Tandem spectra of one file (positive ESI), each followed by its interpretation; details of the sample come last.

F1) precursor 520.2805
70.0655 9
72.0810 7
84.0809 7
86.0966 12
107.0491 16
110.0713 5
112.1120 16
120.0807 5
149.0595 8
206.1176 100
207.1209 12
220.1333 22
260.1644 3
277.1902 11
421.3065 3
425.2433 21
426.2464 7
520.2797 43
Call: Candidate ion formulas, none certain: C30H38N3O5+ 0.16. Low-mass fragments fit 120.0807 C8H10N+, 112.1120 C7H14N+, 86.0966 C5H12N+, 84.0809 C5H10N+, 72.0810 C4H10N+, 70.0655 C4H8N+. tR 149 s.

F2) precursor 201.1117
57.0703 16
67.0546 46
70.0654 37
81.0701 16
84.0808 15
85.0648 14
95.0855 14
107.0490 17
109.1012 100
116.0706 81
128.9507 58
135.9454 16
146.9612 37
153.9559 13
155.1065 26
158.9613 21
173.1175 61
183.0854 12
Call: Mass differences fit CO to 173.1175, CH2O2 to 155.1065. Low-mass fragments fit 109.1012 C8H13+, 95.0855 C7H11+, 84.0808 C5H10N+, 81.0701 C6H9+, 70.0654 C4H8N+, 67.0546 C5H7+, 57.0703 C4H9+. Possible markers: 70.0654 (proline immonium). tR 149 s.

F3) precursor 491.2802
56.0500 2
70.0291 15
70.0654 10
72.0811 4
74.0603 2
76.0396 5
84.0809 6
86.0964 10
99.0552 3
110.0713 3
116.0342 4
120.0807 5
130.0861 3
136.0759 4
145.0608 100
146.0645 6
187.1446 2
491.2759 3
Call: Low-mass fragments fit 145.0608 C5H9N2O3+, 120.0807 C8H10N+, 86.0964 C5H12N+, 84.0809 C5H10N+, 70.0654 C4H8N+, 70.0291 C3H4NO+. tR 150 s.

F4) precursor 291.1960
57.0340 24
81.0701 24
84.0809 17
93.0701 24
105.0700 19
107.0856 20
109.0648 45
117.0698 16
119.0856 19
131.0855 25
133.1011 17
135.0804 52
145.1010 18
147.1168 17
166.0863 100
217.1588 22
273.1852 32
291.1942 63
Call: Mass differences fit H2O to 273.1852. Low-mass fragments fit 145.1010 C11H13+, 131.0855 C10H11+, 119.0856 C9H11+, 107.0856 C8H11+, 105.0700 C8H9+, 93.0701 C7H9+, 81.0701 C6H9+, 57.0340 C3H5O+. tR 150 s.

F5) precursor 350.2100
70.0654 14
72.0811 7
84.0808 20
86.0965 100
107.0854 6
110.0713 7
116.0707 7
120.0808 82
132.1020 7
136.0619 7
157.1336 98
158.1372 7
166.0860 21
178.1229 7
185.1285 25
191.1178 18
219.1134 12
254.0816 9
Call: Peaks explained: 157.1336 C8H17N2O+, 86.0965 C5H12N+. Likely formula C18H27N3O4 ([M+H]+, ion C18H28N3O4+). tR 150 s.
Candidates for C18H27N3O4 [M+H]+, with the chance of each: Ala-Ile-Phe, CCC(C)C(NC(=O)C(C)N)C(=O)NC(Cc1ccccc1)C(=O)O 8% | Leu-Ala-Phe, CC(C)CC(N)C(=O)NC(C)C(=O)NC(Cc1ccccc1)C(=O)O 5% | none of these 87%

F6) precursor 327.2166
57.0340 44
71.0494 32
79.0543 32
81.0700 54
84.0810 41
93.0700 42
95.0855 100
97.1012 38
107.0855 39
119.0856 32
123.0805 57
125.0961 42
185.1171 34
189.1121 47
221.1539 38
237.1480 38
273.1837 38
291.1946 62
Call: Mass differences fit 2 H2O to 291.1946, 3 H2O to 273.1837. Low-mass fragments fit 107.0855 C8H11+, 97.1012 C7H13+, 95.0855 C7H11+, 93.0700 C7H9+, 84.0810 C5H10N+, 81.0700 C6H9+, 79.0543 C6H7+, 57.0340 C3H5O+. Possible markers: 84.0810 (lysine or pipecolate immonium). tR 151 s.

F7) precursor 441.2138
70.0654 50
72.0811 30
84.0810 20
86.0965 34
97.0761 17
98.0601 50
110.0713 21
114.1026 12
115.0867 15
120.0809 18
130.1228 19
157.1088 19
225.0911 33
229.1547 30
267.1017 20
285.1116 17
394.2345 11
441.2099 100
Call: Candidate ion formulas, none certain: C23H29N4O5+ 0.10. Low-mass fragments fit 120.0809 C8H10N+, 115.0867 C5H11N2O+, 97.0761 C5H9N2+, 86.0965 C5H12N+, 84.0810 C5H10N+, 72.0811 C4H10N+, 70.0654 C4H8N+. Possible markers: 120.0809 (phenylalanine immonium), 86.0965 (leucine or isoleucine immonium), 84.0810 (lysine or pipecolate immonium). tR 151 s.

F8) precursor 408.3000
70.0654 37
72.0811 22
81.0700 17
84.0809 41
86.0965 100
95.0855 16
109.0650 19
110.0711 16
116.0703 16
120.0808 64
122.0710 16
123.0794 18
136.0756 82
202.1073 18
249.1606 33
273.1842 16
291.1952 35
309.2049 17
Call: Low-mass fragments fit 120.0808 C8H10N+, 116.0703 C5H10NO2+, 110.0711 C5H8N3+, 86.0965 C5H12N+, 84.0809 C5H10N+, 81.0700 C6H9+, 72.0811 C4H10N+, 70.0654 C4H8N+. Possible markers: 120.0808 (phenylalanine immonium), 110.0711 (histidine immonium), 86.0965 (leucine or isoleucine immonium). tR 151 s.

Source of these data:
Sample origin: Mus musculus
Acquired on: Q Exactive
Preparation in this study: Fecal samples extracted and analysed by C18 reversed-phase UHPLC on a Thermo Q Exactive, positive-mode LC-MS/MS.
Method: C18 RP UHPLC, Q Exactive, positive mode
Time: before sleep disruption
Treatment: sleep disruption
Strain: C57BL/6N
Latitude and longitude as deposited: 42.06 N, 87.67 W
Medium: regular chow diet
Material: feces
Title: ONR MouseStudy
Repository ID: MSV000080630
